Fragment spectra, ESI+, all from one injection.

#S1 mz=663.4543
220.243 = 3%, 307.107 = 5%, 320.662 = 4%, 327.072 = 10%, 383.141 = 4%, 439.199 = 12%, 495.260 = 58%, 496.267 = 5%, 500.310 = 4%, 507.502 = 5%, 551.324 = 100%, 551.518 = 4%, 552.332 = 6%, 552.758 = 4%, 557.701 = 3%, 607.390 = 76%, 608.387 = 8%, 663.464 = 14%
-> Composition C42H64O4P+; not identified further. RT = 584 s

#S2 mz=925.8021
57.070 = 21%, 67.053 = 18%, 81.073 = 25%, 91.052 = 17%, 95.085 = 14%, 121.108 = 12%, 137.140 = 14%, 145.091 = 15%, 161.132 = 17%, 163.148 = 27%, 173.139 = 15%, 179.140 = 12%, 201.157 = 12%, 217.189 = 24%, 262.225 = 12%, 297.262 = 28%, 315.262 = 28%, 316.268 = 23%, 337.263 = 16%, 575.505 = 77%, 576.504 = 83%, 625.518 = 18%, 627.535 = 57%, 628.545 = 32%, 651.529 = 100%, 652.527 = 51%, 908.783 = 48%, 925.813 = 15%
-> Ion formula probably C59H106NO6+. The selected precursor is its M+1 isotope peak. RT = 621 s

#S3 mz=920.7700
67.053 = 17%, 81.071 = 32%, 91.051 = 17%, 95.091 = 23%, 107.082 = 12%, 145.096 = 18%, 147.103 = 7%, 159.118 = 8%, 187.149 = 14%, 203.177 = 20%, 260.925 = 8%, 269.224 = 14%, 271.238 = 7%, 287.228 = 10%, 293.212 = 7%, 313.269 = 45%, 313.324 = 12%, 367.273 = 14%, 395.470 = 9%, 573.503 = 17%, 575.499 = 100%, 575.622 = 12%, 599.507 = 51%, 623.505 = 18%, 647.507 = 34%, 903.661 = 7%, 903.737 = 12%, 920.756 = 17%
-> Composition C59H102NO6+; not identified further. RT = 593 s

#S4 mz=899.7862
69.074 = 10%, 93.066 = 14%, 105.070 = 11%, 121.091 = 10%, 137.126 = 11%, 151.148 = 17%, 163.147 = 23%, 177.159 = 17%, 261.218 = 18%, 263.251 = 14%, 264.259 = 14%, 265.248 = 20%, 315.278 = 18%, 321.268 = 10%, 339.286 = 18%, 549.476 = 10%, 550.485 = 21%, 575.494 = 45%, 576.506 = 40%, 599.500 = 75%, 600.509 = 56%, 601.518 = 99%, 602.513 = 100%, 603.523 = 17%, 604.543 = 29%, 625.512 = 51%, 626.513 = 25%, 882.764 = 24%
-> Ion formula probably C57H104NO6+. Class: Glycerolipids. The selected precursor is its M+1 isotope peak. (p = 0.90). RT = 617 s

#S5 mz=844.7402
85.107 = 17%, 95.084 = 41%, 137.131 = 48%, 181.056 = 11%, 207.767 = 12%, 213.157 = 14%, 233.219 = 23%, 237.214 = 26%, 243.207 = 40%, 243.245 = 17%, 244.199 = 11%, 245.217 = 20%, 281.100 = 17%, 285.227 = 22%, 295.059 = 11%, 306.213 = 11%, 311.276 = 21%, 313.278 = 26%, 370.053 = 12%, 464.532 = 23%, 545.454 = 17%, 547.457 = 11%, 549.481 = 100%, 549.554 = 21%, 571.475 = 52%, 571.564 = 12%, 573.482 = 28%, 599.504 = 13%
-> Composition C53H98NO6+; not identified further. Some main peaks are unassigned, so the spectrum may be mixed. RT = 590 s

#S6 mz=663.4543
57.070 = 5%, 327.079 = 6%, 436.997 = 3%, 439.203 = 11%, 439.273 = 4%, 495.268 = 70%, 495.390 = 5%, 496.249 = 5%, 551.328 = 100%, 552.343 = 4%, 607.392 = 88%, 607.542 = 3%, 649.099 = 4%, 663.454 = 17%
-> Likely Tris(2,4-di-tert-butylphenyl)phosphate, CC(C)(C)c1ccc(OP(=O)(Oc2ccc(C(C)(C)C)cc2C(C)(C)C)Oc2ccc(C(C)(C)C)cc2C(C)(C)C)c(C(C)(C)C)c1 (C42H63O4P, [M+H]+). RT = 609 s

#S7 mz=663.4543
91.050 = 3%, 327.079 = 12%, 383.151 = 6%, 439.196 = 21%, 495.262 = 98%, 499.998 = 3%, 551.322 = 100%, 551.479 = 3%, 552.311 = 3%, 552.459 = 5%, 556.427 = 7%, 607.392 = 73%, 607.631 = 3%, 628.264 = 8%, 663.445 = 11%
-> Composition C42H64O4P+; not identified further. A better scan would help confirm this. RT = 618 s

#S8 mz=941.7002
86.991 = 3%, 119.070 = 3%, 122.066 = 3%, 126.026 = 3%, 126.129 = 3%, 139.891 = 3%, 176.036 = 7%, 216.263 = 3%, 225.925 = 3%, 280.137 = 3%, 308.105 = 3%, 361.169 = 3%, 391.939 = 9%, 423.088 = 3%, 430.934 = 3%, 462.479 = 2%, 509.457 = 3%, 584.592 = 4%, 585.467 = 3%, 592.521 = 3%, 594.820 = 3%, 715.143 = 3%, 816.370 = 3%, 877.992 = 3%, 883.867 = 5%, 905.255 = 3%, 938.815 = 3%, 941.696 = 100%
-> Composition C59H98KO6+; not identified further. Another ion of the same compound would help confirm this. RT = 578 s

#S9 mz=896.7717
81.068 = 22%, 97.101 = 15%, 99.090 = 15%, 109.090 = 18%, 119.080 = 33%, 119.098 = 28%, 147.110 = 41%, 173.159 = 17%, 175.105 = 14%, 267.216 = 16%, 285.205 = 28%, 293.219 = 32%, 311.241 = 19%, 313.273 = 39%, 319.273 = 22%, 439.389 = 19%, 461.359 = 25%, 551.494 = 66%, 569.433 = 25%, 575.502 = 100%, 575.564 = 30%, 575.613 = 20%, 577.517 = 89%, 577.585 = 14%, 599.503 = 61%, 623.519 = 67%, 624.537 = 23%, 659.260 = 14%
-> Composition C57H102NO6+; not identified further. RT = 614 s

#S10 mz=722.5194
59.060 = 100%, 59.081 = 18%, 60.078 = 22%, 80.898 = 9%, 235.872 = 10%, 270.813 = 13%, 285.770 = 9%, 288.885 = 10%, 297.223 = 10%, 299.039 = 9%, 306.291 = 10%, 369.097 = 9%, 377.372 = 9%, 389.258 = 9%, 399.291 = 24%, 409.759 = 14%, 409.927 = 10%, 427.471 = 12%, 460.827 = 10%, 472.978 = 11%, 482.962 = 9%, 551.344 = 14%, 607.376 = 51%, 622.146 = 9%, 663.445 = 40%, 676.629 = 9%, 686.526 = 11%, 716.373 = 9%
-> Neutral losses: C3H9N to 663.445. Low-mass fragments fit 59.060 C2H7N2+. RT = 585 s

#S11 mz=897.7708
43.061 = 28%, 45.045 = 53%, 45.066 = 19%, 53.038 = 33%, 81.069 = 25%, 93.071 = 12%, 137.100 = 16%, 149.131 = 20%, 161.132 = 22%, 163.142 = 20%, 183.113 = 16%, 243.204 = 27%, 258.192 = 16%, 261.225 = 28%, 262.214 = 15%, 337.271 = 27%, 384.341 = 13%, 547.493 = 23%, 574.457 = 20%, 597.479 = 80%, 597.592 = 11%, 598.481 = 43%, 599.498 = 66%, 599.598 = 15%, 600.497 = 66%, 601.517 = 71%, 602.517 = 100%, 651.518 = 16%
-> Composition C57H102NO6+; not identified further. The selected precursor is its M+1 isotope peak. RT = 594 s

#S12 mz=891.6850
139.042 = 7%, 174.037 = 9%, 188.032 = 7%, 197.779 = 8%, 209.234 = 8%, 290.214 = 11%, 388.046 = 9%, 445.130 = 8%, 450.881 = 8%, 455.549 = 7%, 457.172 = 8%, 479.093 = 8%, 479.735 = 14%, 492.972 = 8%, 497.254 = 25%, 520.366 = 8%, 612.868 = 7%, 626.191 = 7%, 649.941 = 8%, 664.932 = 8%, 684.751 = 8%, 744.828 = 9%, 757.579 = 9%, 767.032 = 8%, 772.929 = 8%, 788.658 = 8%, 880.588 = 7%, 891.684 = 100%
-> Composition C55H96KO6+; not identified further. Another ion of the same compound would help confirm this. RT = 594 s

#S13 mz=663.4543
210.266 = 3%, 439.197 = 10%, 495.267 = 100%, 495.386 = 8%, 517.019 = 4%, 551.329 = 78% C34H48O4P+, 551.481 = 6%, 607.094 = 4%, 607.391 = 83% C38H56O4P+, 607.575 = 3%, 607.745 = 3%, 610.550 = 4%, 610.628 = 3%, 613.163 = 5%, 616.030 = 4%, 663.453 = 24% precursor
-> Composition C42H64O4P+; not identified further. A better scan would help confirm this. (p = 0.95). RT = 601 s

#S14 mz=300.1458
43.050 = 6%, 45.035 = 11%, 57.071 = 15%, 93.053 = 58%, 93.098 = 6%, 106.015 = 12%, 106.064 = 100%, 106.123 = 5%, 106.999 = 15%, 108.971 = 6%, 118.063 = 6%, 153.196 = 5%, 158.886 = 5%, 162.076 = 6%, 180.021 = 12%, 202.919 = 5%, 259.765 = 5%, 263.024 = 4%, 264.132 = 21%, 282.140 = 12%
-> Low-mass fragments fit 162.076 C6H12NO4+, 106.064 C7H8N+. RT = 579 s

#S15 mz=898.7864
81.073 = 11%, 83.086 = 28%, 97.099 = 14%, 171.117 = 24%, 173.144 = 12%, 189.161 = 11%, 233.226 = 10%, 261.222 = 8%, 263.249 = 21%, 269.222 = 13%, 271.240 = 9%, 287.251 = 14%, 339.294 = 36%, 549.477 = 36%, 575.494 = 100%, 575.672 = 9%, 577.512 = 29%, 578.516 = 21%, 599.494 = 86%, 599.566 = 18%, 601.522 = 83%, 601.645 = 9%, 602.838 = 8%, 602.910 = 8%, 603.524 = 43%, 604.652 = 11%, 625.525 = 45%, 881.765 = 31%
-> Composition C57H104NO6+; not identified further. RT = 620 s

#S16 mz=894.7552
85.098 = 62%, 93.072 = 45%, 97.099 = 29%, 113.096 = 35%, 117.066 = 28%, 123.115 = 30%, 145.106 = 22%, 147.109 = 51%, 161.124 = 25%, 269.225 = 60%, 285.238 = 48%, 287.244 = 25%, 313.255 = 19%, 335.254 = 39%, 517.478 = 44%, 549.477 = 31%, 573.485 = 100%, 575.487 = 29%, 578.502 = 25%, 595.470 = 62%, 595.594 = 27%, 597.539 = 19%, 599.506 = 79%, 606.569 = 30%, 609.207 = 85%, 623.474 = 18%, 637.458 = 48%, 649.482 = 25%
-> Composition C57H100NO6+; not identified further. RT = 587 s

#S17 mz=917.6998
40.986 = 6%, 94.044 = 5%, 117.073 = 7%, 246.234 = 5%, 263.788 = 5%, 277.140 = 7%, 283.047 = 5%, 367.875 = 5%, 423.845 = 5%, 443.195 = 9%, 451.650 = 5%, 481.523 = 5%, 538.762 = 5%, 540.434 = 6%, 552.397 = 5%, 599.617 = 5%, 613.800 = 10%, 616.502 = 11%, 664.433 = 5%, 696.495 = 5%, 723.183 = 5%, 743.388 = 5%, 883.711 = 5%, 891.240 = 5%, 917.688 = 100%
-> Composition C57H98KO6+; not identified further. Another ion of the same compound would help confirm this. RT = 589 s

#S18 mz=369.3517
41.040 = 11%, 55.060 = 12%, 57.073 = 22%, 65.039 = 8% C5H5+, 67.054 = 41% C5H7+, 69.071 = 39%, 79.054 = 37% C6H7+, 81.071 = 84%, 83.085 = 22% C6H11+, 91.053 = 27% C7H7+, 93.068 = 22%, 95.085 = 100% C7H11+, 97.103 = 9%, 105.071 = 54%, 107.084 = 43% C8H11+, 109.101 = 51% C8H13+, 119.085 = 39% C9H11+, 121.101 = 11% C9H13+, 123.117 = 13% C9H15+, 131.086 = 14%, 133.100 = 56% C10H13+, 135.117 = 18% C10H15+, 137.131 = 9% C10H17+, 147.115 = 79%, 149.132 = 9% C11H17+, 159.115 = 10%, 161.134 = 31%, 175.144 = 20%
-> Composition C27H45+; not identified further. A better scan would help confirm this. (p = 0.98). RT = 609 s

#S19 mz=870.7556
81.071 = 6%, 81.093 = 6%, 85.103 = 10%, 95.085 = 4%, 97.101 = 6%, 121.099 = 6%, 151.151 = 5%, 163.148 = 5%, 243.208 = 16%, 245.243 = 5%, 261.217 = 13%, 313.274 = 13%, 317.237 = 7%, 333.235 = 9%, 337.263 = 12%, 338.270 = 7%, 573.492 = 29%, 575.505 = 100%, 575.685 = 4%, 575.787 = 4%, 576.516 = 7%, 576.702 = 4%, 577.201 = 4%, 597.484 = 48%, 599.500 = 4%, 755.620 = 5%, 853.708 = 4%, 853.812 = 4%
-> Composition C55H100NO6+; not identified further. RT = 591 s

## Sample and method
Organism: Rattus norvegicus
Material: plasma
Group: pooled sample per diet group
Treatment: resistant starch (high-amylose starch)
Method: lipidomics CSH MS/MS positive
Data set: Metabolomics Workbench ST000343 - GNPS - Modification of metabolites by gut microbiota in response to diet
